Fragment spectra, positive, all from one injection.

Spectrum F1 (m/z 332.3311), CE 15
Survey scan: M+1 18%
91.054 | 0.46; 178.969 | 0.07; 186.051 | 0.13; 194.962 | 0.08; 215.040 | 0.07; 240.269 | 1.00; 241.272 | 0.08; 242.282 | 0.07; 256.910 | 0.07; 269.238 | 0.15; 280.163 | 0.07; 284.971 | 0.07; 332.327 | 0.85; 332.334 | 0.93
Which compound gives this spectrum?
[M]+ of C23H42N; probably Benzyl-dimethyl-tetradecylammonium, CCCCCCCCCCCCCC[N+](C)(C)Cc1ccccc1 or a near isomer. A better scan would help confirm this. It comes off at 20.7 min.
Assigned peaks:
- 91.054 C7H7+
- 240.269 C16H34N+ loss of C7H8
- 242.282 C16H36N+ loss of C7H6
- 332.327 C23H42N+ (precursor)
Structure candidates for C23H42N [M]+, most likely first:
- 0.90 Benzyl-dimethyl-tetradecylammonium, CCCCCCCCCCCCCC[N+](C)(C)Cc1ccccc1
- 0.10 other

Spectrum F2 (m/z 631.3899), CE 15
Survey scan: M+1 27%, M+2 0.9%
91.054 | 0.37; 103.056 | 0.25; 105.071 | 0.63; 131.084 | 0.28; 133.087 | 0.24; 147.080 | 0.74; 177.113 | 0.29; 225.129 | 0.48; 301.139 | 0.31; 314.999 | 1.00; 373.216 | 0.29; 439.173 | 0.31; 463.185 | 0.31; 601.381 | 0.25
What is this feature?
Reads as multiply charged ion. Another ion of the same compound would help confirm this. It comes off at 20.7 min.

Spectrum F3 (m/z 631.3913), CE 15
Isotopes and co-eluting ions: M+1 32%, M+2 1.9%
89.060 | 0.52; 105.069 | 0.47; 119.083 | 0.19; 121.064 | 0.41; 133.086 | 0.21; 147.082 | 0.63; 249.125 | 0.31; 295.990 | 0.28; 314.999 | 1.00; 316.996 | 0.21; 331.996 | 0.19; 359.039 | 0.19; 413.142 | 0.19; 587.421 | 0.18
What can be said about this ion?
No formula scored well. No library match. It comes off at 20.6 min.

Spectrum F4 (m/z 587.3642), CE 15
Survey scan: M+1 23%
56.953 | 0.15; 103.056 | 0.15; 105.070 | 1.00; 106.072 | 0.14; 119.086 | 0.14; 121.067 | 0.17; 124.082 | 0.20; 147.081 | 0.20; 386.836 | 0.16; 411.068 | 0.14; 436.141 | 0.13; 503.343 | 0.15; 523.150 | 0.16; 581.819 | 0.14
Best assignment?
Reads as multiply charged ion. Another ion of the same compound would help confirm this. It comes off at 20.8 min.

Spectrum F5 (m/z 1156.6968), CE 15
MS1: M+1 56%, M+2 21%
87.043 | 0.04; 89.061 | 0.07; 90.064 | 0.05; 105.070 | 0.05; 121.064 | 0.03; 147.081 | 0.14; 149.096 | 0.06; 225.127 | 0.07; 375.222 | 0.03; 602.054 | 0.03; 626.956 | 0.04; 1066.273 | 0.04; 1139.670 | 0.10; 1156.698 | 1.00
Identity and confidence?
Neutral losses: NH3 to 1139.670. No formula scored well. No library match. It comes off at 20.6 min.

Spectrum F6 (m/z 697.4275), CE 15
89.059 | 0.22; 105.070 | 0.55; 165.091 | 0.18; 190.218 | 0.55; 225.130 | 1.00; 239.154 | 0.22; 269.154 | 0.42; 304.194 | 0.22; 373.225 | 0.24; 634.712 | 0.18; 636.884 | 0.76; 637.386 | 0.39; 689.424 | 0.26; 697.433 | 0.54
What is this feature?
Reads as multiply charged ion. Another ion of the same compound would help confirm this. The spectrum may be mixed. It comes off at 20.7 min.

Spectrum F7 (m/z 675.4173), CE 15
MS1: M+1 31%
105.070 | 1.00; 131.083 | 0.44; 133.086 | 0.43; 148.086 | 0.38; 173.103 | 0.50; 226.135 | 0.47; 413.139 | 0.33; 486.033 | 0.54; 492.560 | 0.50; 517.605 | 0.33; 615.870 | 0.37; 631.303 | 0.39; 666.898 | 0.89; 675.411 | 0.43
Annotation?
Reads as multiply charged ion. Another ion of the same compound would help confirm this. It comes off at 20.5 min.

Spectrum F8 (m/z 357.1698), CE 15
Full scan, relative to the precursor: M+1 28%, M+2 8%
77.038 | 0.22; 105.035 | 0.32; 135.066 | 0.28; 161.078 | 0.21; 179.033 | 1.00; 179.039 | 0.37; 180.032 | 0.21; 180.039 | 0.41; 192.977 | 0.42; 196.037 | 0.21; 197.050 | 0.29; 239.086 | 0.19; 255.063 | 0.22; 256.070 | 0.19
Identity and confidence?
Best ion formula, uncertain: C21H25O5+. It comes off at 20.8 min.

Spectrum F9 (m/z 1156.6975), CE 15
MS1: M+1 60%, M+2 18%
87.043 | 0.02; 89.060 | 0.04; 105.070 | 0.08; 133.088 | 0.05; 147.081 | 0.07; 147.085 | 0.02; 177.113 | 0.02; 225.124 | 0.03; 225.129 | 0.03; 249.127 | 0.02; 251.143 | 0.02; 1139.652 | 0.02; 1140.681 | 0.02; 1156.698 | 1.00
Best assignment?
No formula scored well. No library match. It comes off at 20.8 min.

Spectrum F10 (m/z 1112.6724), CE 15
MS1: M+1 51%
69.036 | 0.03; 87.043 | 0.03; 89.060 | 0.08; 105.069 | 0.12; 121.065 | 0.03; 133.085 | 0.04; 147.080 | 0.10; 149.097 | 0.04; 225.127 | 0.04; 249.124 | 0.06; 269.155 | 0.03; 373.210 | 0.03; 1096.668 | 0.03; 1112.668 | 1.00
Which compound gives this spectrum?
No formula scored well. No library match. It comes off at 20.7 min.

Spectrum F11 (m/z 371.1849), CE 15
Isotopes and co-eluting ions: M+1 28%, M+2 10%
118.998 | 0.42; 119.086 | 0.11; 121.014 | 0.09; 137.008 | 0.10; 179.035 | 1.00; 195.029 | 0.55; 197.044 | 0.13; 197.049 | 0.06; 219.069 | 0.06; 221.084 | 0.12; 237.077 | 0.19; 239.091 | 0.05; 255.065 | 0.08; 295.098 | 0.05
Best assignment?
Ranked ion formulas (unconfirmed): C19H31O5S+ 0.08. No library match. It comes off at 20.7 min.

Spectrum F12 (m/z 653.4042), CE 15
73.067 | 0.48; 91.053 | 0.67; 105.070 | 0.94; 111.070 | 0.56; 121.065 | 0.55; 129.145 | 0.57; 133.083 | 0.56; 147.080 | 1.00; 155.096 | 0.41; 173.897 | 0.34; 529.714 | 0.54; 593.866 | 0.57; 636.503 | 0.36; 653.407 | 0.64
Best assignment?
Reads as multiply charged ion. Another ion of the same compound would help confirm this. The spectrum may be mixed. It comes off at 20.5 min.

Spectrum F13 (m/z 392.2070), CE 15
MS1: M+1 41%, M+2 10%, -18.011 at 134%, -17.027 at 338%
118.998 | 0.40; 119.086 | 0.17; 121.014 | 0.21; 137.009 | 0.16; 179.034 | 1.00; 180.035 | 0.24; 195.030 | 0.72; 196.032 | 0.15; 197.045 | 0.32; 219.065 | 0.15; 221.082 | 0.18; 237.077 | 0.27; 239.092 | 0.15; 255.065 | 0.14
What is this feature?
Ranked ion formulas (unconfirmed): C21H30NO6+ 0.48. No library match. It comes off at 20.8 min.

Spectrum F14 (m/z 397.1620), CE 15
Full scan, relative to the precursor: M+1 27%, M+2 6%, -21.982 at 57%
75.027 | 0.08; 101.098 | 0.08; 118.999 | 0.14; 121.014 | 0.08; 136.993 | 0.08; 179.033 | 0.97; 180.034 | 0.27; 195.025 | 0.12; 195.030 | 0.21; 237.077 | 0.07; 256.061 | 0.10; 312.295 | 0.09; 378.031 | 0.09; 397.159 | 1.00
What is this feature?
No formula scored well. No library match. It comes off at 20.8 min.

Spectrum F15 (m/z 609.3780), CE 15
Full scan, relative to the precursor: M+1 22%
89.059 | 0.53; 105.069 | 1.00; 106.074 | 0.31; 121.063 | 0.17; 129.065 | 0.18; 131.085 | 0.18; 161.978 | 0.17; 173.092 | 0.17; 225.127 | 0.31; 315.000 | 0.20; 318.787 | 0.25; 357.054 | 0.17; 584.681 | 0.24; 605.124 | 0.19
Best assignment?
Reads as multiply charged ion. Another ion of the same compound would help confirm this. It comes off at 20.8 min.

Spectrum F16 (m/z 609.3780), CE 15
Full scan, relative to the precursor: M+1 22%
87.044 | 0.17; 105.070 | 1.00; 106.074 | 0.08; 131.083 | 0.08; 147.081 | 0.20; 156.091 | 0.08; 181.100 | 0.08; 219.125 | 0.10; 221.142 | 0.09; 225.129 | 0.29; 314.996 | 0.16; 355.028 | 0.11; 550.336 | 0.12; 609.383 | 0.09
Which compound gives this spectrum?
Reads as multiply charged ion. Another ion of the same compound would help confirm this. It comes off at 20.8 min.

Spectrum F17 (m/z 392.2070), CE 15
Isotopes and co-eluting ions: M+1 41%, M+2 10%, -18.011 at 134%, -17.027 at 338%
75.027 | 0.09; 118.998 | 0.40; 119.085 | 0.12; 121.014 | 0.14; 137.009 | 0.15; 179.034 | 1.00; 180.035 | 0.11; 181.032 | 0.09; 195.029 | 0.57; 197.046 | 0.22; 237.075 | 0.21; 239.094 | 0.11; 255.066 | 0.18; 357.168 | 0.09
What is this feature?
Ranked ion formulas (unconfirmed): C18H34NO6S+ 0.09. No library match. It comes off at 20.7 min.

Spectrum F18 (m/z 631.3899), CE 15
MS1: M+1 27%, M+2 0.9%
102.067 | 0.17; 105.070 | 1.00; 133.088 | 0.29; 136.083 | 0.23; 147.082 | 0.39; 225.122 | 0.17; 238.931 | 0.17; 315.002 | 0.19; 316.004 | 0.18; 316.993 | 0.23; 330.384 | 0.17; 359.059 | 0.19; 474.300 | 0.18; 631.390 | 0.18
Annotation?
Reads as multiply charged ion. Another ion of the same compound would help confirm this. It comes off at 20.7 min.

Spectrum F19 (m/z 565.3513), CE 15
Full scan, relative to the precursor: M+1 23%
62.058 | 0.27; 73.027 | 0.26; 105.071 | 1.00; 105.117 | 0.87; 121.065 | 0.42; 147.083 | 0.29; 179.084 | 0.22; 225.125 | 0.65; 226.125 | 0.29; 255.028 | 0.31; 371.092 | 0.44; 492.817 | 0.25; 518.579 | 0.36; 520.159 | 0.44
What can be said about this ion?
Reads as multiply charged ion. Another ion of the same compound would help confirm this. It comes off at 20.8 min.

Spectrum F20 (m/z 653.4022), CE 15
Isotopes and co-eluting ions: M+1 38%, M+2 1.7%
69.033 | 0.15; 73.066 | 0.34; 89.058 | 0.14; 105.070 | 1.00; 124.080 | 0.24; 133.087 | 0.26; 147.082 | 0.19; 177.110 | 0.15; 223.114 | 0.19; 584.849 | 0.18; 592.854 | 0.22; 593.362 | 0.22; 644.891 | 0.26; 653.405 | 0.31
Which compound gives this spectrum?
Reads as multiply charged ion. Another ion of the same compound would help confirm this. It comes off at 20.7 min.

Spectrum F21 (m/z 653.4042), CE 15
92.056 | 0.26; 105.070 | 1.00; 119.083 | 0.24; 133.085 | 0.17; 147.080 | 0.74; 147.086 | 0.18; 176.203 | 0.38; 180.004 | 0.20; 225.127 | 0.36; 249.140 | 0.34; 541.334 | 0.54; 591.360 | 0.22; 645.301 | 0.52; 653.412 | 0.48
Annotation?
Reads as multiply charged ion. Another ion of the same compound would help confirm this. The spectrum may be mixed. It comes off at 20.5 min.

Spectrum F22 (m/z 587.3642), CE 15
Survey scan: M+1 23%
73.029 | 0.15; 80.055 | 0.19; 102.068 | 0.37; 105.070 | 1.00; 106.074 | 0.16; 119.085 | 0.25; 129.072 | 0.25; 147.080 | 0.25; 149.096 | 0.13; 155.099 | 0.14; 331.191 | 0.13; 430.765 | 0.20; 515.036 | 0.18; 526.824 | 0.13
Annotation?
Reads as multiply charged ion. Another ion of the same compound would help confirm this. It comes off at 20.8 min.

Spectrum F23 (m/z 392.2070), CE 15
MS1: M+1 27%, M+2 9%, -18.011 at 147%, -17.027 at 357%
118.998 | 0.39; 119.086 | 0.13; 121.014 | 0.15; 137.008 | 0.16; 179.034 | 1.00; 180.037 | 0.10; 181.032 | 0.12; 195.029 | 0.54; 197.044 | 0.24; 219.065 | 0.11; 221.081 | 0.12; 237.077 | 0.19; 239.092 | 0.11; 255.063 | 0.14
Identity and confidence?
Ranked ion formulas (unconfirmed): C21H30NO6+ 0.49. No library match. It comes off at 20.5 min.

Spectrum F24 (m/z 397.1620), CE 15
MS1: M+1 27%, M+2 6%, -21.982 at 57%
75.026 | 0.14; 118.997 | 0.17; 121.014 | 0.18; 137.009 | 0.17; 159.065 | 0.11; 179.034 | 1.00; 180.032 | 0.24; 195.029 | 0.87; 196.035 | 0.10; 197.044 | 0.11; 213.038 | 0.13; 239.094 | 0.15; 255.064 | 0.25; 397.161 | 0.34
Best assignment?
No formula scored well. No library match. It comes off at 20.8 min.

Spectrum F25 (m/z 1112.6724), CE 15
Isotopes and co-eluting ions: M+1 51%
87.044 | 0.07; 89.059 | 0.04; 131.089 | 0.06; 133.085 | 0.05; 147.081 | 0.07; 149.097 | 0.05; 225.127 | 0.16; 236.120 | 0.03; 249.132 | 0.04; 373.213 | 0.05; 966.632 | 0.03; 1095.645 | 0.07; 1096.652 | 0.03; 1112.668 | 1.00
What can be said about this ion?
Neutral losses: NH3 to 1095.645. No formula scored well. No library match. It comes off at 20.7 min.

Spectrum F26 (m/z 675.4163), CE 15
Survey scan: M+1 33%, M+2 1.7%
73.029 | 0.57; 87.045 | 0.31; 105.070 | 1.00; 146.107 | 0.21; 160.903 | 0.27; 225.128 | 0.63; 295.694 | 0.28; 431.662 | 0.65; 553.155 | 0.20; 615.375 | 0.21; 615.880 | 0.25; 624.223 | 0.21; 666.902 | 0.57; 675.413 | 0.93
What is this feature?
Reads as multiply charged ion. Another ion of the same compound would help confirm this. It comes off at 20.7 min.

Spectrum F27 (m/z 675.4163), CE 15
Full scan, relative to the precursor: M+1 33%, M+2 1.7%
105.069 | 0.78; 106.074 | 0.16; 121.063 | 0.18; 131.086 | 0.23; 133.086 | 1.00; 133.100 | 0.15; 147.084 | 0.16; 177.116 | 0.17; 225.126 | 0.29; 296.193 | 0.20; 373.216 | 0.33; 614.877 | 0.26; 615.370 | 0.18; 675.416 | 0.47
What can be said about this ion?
Reads as multiply charged ion. Another ion of the same compound would help confirm this. It comes off at 20.7 min.

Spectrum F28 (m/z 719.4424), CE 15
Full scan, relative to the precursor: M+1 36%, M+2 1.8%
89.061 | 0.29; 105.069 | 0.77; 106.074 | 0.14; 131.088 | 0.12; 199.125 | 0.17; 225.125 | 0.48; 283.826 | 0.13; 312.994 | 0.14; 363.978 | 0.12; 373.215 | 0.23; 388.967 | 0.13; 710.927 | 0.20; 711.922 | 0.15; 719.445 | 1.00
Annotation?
Reads as multiply charged ion. Another ion of the same compound would help confirm this. It comes off at 20.7 min.

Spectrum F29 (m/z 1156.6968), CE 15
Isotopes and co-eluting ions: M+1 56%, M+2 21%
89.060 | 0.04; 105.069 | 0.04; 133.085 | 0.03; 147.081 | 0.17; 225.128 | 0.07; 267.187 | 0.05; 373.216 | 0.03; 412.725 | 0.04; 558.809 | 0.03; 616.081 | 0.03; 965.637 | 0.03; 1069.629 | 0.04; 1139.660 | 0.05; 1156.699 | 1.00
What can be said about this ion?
Neutral losses: NH3 to 1139.660. No formula scored well. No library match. It comes off at 20.6 min.

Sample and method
Acquired on: Waters SYNAPT G2-S
